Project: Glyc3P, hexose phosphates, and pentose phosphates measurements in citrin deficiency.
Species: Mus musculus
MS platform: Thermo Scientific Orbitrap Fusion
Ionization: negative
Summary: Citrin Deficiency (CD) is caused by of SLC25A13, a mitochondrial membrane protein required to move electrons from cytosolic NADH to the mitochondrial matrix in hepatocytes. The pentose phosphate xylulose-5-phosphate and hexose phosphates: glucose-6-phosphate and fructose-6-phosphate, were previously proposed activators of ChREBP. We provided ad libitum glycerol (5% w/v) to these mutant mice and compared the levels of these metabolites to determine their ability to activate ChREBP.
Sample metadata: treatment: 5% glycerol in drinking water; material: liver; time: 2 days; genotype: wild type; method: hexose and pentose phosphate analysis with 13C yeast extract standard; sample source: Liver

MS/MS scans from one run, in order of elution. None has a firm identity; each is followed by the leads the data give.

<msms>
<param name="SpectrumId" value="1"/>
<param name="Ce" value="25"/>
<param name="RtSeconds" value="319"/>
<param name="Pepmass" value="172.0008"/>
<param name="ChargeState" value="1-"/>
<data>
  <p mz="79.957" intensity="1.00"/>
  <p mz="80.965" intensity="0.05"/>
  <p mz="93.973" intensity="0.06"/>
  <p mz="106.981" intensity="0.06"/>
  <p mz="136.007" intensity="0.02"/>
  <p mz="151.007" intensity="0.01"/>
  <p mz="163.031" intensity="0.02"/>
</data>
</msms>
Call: Reads as inorganic or metal-containing ion.

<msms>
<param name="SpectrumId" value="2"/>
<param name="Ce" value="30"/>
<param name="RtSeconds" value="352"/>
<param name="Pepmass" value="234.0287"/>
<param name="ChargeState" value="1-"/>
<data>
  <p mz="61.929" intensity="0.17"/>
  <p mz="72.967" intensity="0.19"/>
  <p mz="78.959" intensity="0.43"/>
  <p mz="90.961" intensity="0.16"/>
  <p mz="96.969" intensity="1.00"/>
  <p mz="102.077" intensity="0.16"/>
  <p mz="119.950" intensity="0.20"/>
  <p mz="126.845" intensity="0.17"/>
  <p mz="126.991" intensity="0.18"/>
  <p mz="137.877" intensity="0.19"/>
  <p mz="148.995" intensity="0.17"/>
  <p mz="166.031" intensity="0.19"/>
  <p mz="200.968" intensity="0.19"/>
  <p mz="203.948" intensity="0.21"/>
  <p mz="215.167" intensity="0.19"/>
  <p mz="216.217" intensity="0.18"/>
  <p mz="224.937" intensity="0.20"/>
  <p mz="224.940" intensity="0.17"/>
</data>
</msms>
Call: Reads as inorganic or metal-containing ion.

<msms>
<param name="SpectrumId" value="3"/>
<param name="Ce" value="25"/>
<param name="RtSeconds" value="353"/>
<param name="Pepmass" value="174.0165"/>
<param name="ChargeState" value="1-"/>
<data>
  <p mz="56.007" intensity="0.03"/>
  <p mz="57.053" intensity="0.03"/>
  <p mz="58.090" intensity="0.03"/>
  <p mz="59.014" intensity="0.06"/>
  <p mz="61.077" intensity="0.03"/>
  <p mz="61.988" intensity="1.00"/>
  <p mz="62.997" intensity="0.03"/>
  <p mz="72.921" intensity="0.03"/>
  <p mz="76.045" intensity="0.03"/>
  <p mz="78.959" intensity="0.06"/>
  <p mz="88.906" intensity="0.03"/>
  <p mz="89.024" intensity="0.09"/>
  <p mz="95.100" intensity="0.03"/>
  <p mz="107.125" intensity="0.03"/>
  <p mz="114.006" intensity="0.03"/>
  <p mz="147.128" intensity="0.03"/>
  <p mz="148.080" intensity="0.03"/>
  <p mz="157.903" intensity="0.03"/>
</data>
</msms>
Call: Candidate ion formulas, none certain: C4H4N3O5- 0.41.
